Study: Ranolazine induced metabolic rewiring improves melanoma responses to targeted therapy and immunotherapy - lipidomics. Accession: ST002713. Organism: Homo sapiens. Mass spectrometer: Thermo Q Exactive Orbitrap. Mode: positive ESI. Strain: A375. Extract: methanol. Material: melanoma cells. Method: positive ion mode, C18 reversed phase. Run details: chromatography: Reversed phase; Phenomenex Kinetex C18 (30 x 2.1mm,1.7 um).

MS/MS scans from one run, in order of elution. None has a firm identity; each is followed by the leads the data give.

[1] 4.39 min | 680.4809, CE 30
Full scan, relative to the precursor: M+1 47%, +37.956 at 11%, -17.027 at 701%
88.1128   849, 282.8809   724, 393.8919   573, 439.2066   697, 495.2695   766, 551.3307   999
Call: Tentative composition C42H67NO4P+. Confidence 0.51.
Fragment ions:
  m/z 439.2066 C26H32O4P+
  m/z 495.2695 C30H40O4P+
  m/z 551.3307 C34H48O4P+

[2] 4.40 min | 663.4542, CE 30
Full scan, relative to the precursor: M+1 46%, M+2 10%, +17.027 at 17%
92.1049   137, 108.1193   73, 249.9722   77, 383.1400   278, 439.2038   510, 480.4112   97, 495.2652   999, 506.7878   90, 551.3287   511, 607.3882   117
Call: Ion formula C42H64O4P+; adduct and structure open. This scan alone may not settle the call.

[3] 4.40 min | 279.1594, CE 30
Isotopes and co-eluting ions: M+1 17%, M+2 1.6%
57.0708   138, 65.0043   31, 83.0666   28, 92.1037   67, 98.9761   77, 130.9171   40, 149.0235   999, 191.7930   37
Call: Tentatively MEHP, CCCCC(CC)COC(=O)c1ccccc1C(=O)O (C16H22O4, [M+H]+). Class: Benzene and substituted derivatives. Confidence 0.53.
Possible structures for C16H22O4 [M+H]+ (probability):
  53% MEHP, CCCCC(CC)COC(=O)c1ccccc1C(=O)O
  8% Dibutyl phthalate, CCCCOC(=O)c1ccccc1C(=O)OCCCC
  6% Octyl hydrogen phthalate, CCCCCCCCOC(=O)c1ccccc1C(=O)O
  4% Diisobutyl phthalate, CC(C)COC(=O)c1ccccc1C(=O)OCC(C)C
  29% something else
Fragment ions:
  m/z 57.0708 C4H9+
  m/z 149.0235 C8H5O3+

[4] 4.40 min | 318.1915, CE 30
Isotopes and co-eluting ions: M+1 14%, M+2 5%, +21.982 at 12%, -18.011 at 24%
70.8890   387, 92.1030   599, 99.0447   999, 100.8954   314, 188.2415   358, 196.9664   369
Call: Tentative composition C15H28NO6+. This scan alone may not settle the call. Some main peaks are unassigned, so the spectrum may be mixed.

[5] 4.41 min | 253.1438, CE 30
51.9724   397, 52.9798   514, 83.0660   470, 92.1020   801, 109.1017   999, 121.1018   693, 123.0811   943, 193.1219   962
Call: Tentative composition C14H21O4+. This scan alone may not settle the call. The spectrum may be mixed.

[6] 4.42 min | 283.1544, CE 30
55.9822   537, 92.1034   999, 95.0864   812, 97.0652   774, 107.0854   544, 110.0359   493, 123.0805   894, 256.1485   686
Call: Tentative composition C15H23O5+. This scan alone may not settle the call. Confidence 0.69. The spectrum may be mixed.
Fragment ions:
  m/z 95.0864 C7H11+
  m/z 97.0652 C6H9O+
  m/z 107.0854 C8H11+
  m/z 123.0805 C8H11O+

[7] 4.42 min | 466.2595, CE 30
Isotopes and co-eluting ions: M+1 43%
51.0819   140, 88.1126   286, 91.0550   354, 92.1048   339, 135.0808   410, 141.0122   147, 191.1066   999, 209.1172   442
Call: Tentative composition C28H36NO5+. Another ion of the same compound would help confirm this.

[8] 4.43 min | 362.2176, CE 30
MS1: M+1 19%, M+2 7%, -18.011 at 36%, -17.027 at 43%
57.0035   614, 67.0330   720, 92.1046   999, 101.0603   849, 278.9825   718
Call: Tentative composition C17H32NO7+. This scan alone may not settle the call. Some main peaks are unassigned, so the spectrum may be mixed.

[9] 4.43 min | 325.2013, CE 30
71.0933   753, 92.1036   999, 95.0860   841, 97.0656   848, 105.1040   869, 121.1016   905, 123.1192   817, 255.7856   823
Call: Tentative composition C18H29O5+. This scan alone may not settle the call. Some main peaks are unassigned, so the spectrum may be mixed. The spectrum may be mixed.

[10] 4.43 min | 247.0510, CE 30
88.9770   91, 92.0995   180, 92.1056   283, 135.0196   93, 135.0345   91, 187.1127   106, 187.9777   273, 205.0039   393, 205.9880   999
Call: Likely inorganic or metal-containing ion. Confidence 0.80. The spectrum may be mixed.

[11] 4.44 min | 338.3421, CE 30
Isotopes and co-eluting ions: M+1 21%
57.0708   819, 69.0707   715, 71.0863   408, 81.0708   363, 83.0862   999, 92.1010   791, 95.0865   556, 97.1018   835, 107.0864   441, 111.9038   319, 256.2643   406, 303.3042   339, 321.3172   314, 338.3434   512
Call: Likely formula C22H43NO ([M+H]+, ion C22H44NO+). Confidence 0.72.
Possible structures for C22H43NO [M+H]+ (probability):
  11% N-cyclohexylhexadecanamide, CCCCCCCCCCCCCCCC(=O)NC1CCCCC1
  89% something else
Fragment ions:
  m/z 57.0708 C4H9+
  m/z 69.0707 C5H9+
  m/z 71.0863 C5H11+
  m/z 81.0708 C6H9+
  m/z 83.0862 C6H11+
  m/z 95.0865 C7H11+
  m/z 97.1018 C7H13+
  m/z 107.0864 C8H11+
  m/z 256.2643 C16H34NO+ (loss of C6H10)
  m/z 321.3172 C22H41O+ (loss of NH3)
  m/z 338.3434 C22H44NO+ (precursor)

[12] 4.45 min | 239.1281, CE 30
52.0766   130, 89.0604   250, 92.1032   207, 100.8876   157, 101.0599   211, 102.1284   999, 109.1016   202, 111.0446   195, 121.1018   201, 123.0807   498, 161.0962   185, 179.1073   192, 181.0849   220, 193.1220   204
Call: Ion formula C13H19O4+; adduct and structure open. Possibly formed in the source. Confidence 0.96. The spectrum may be mixed.
Fragment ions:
  m/z 89.0604 C4H9O2+
  m/z 101.0599 C5H9O2+
  m/z 109.1016 C8H13+
  m/z 111.0446 C6H7O2+
  m/z 121.1018 C9H13+
  m/z 123.0807 C8H11O+
  m/z 161.0962 C11H13O+ (loss of C2H6O3)
  m/z 179.1073 C11H15O2+ (loss of C2H4O2)

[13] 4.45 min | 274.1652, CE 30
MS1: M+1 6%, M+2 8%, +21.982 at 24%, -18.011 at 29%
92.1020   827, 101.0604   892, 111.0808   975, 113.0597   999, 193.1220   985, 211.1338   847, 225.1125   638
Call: Tentative composition C13H24NO5+. Confidence 0.53.
Fragment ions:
  m/z 101.0604 C5H9O2+
  m/z 111.0808 C7H11O+
  m/z 113.0597 C6H9O2+
  m/z 211.1338 C12H19O3+ (loss of CH5NO2)

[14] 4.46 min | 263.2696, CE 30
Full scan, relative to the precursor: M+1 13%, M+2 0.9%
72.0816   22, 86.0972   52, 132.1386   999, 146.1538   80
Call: Possibly a dimer of the ion at 132.1386. By mass alone: 132.1386 C7H18NO+.

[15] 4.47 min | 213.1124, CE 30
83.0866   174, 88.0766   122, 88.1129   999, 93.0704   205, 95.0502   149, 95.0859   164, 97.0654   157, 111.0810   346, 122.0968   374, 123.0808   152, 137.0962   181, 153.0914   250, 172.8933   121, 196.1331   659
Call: Tentative composition C11H17O4+. This spectrum alone may not be enough to confirm it. Some main peaks are unassigned, so the spectrum may be mixed. The spectrum may be mixed.

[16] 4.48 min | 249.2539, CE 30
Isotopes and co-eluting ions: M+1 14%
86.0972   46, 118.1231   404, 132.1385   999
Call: By mass alone: 132.1385 C7H18NO+, 118.1231 C6H16NO+.

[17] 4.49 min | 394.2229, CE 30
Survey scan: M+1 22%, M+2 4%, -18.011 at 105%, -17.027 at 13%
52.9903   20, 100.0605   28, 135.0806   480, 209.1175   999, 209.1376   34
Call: Ion formula C21H32NO6+; adduct and structure open. This scan alone may not settle the call.

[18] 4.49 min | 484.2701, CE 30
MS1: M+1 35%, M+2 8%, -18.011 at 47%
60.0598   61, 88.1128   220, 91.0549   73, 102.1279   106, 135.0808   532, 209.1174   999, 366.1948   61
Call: Tentative composition C28H38NO6+. Another ion of the same compound would help confirm this.

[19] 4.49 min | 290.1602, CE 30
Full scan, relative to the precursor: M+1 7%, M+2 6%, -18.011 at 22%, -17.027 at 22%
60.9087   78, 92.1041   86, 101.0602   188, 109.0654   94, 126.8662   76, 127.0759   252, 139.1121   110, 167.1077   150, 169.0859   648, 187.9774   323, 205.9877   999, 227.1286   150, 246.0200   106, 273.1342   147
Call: Tentative composition C13H24NO6+. This spectrum alone may not be enough to confirm it.

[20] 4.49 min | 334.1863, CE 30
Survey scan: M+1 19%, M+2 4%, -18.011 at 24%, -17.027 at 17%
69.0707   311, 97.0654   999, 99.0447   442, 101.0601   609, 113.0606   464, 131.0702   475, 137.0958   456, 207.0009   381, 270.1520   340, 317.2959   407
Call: Tentative composition C15H28NO7+. This scan alone may not settle the call. Confidence 0.76.
Fragment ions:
  m/z 69.0707 C5H9+
  m/z 97.0654 C6H9O+
  m/z 99.0447 C5H7O2+
  m/z 101.0601 C5H9O2+
  m/z 113.0606 C6H9O2+
  m/z 131.0702 C6H11O3+

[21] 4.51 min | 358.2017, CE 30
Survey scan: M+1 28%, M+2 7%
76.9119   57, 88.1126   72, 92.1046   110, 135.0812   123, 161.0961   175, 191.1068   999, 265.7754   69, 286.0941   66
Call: Ion formula C21H28NO4+; adduct and structure open. This scan alone may not settle the call.

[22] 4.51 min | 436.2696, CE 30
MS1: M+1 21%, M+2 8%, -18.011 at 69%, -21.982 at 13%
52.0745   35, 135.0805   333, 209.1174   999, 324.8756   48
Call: Ion formula C24H38NO6+; adduct and structure open. This scan alone may not settle the call.

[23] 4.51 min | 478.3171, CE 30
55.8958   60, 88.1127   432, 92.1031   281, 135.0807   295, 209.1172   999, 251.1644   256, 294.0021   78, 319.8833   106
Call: Tentative composition C27H44NO6+. This spectrum alone may not be enough to confirm it. The spectrum may be mixed.

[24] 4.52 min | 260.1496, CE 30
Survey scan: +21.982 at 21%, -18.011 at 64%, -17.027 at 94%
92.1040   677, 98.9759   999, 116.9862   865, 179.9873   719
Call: Tentative composition C12H22NO5+. Some main peaks are unassigned, so the spectrum may be mixed.

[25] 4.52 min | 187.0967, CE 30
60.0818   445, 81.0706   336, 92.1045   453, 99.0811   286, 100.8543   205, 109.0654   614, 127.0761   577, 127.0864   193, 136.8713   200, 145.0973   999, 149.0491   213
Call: Tentative composition C9H15O4+. Some main peaks are unassigned, so the spectrum may be mixed. The spectrum may be mixed.

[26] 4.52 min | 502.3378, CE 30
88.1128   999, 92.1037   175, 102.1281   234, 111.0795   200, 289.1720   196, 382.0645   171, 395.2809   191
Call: By mass alone: 102.1281 C6H16N+, 88.1128 C5H14N+. The spectrum may be mixed.

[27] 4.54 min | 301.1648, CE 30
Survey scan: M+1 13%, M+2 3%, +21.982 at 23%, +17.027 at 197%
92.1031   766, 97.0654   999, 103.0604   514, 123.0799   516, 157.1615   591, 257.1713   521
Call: Tentative composition C15H25O6+. Another ion of the same compound would help confirm this.

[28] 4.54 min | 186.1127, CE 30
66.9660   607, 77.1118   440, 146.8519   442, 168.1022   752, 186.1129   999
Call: Ion formula C9H16NO3+; adduct and structure open. The spectrum may be mixed.

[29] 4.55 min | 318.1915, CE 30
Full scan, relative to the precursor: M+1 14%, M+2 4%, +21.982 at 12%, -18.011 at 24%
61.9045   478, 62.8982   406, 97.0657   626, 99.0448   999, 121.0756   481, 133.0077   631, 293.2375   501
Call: Tentative composition C15H28NO6+. This scan alone may not settle the call. Some main peaks are unassigned, so the spectrum may be mixed.
